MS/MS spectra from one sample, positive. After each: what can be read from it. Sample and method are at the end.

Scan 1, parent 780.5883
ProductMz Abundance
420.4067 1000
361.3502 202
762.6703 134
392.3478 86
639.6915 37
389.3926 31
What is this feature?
Ion formula probably C45H83NO7P+. This scan alone may not settle the call. Much of the strong signal is not assigned to this ion. Retention 3699 s.

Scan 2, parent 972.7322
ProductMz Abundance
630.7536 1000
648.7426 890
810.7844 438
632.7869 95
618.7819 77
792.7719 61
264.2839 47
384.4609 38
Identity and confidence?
The ion is C54H102NO13+. This scan alone may not settle the call. Retention 3703 s.

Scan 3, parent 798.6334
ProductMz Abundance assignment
184.0731 1000 C5H15NO4P+
738.5486 169
739.5516 133
798.6299 76 precursor
146.9817 49
592.5740 48
593.5779 31
Which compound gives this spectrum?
Tentatively the lipid PC O-38:3 (C46H88NO7P, [M+H]+). This scan alone may not settle the call. Retention 3727 s.

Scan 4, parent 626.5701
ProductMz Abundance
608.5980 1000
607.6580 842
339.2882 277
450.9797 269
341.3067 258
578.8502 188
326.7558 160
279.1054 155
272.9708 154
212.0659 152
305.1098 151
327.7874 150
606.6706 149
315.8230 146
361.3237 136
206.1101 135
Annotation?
Ion formula probably C38H76NO5+. Retention 3759 s.

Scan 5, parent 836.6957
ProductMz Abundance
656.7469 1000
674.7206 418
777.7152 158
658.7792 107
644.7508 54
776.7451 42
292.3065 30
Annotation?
The ion is C50H94NO8+. This scan alone may not settle the call. Much of the strong signal is not assigned to this ion. Retention 3762 s.

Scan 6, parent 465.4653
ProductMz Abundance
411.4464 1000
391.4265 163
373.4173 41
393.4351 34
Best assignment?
Ion formula probably C31H61O2+. This ion alone may not settle the call. Retention 3765 s.

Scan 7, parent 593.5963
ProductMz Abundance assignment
309.3510 1000 C22H45+
327.3232 312
310.2764 188
575.6433 103
Annotation?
Ion formula probably C38H77N2O2+. Retention 3768 s.
Ranked candidates for C38H76N2O2 [M+H]+: 0.12 CCCCCCCCCCCCCCCCCC(=O)NCCNC(=O)CCCCCCCCCCCCCCCCC; 0.88 not listed

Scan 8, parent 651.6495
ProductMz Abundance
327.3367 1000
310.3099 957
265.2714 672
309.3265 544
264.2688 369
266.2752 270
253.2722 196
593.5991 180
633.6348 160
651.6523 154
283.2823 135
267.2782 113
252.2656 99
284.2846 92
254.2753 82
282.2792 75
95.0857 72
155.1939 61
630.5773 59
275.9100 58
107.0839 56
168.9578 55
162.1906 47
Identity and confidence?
Reads as inorganic or metal-containing ion. This scan alone may not settle the call. Retention 3768 s.

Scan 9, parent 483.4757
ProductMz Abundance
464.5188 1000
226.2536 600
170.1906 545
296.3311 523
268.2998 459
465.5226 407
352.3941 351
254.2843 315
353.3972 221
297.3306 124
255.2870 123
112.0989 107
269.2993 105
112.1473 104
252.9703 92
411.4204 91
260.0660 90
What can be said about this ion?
The ion is C31H63O3+. This scan alone may not settle the call. Retention 3770 s.

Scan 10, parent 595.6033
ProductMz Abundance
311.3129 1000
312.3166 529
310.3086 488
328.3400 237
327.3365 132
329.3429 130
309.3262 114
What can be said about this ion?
Ion formula probably C38H77N2O2+. The selected precursor is its M+2 isotope peak. Retention 3774 s.

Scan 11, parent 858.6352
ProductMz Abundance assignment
474.3954 1000 C30H52NO3+
385.2725 185
840.6549 116
What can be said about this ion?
The ion is C51H89NO7P+. Likely class: Glycerophospholipids. This scan alone may not settle the call. Retention 3787 s.

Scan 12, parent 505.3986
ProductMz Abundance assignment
109.1010 1000 C8H13+
95.0852 910 C7H11+
123.1168 824 C9H15+
177.1649 712
137.1326 698 C10H17+
111.1165 662 C8H15+
97.1007 625 C7H13+
148.9982 582
151.1485 533 C11H19+
215.8759 455
216.1871 451 C16H24+•
112.8688 445
229.2096 442
384.2299 430
466.2366 423
320.8044 405
358.9539 397
121.0286 395 C7H5O2+
Annotation?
Ion formula probably C30H53N2O4+. This scan alone may not settle the call. Retention 3793 s.

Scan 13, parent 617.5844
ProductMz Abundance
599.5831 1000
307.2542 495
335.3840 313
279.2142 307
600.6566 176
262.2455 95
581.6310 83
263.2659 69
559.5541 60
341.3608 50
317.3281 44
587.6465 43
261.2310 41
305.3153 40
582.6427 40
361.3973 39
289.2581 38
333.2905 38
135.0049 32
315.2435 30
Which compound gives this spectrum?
Ion formula probably C41H77O3+. This scan alone may not settle the call. Retention 3798 s.

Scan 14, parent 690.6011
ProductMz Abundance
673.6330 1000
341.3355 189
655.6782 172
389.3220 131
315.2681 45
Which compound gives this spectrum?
The ion is C43H80NO5+. This scan alone may not settle the call. Much of the strong signal is not assigned to this ion. Retention 3802 s.

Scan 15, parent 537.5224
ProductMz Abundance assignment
537.5237 1000 precursor
95.0851 304 C7H11+
239.2366 292 C16H31O+
297.2782 227 C19H37O2+
109.1010 226 C8H13+
97.1009 156 C7H13+
123.1167 141 C9H15+
257.2474 107 C16H33O2+
113.1321 84 C8H17+
99.1164 81 C7H15+
137.1324 73 C10H17+
111.1167 64 C8H15+
125.1324 54 C9H17+
221.2266 52 C16H29+
151.1483 43 C11H19+
127.1478 41 C9H19+
141.1638 29 C10H21+
282.2790 26
165.1627 26 C12H21+
263.2709 24
155.1789 20 C11H23+
225.2550 15
203.0307 14
218.2553 14
223.2795 13
158.9893 12
220.2255 11
182.1025 11
Which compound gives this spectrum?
Ion formula probably C35H69O3+. This ion alone may not settle the call. Retention 3804 s.

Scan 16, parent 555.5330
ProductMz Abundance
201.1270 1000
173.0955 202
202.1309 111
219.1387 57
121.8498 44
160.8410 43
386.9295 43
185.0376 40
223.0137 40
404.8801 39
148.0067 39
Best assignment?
Ion formula probably C35H71O4+. This scan alone may not settle the call. Retention 3805 s.

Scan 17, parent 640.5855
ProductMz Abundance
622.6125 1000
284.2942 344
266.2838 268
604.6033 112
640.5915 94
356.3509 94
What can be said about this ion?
The ion is C39H78NO5+. Much of the strong signal is not assigned to this ion. Retention 3808 s.

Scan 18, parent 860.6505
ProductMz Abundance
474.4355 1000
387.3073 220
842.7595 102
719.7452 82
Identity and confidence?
The ion is C51H91NO7P+. This scan alone may not settle the call. Retention 3827 s.

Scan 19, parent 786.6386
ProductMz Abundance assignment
645.6802 1000
393.3220 327
184.0083 264
392.3349 258
394.3342 219
768.7208 133
447.4209 85 C30H55O2+
391.3141 72
395.3776 62
390.3244 60
448.4064 50
446.4061 49
767.6987 44
726.6281 32
Annotation?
Likely the lipid PE O-40:2 (C45H88NO7P, [M+H]+). This scan alone may not settle the call. Retention 3829 s.

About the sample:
Organism: Homo sapiens
Instrument: LTQ Orbitrap Velos
This injection: material: Calu-3 2B4 cells; time: 3 hours; treatment: MERS-CoV delta16 mutant infection; method: lipidomics, positive mode
Dataset: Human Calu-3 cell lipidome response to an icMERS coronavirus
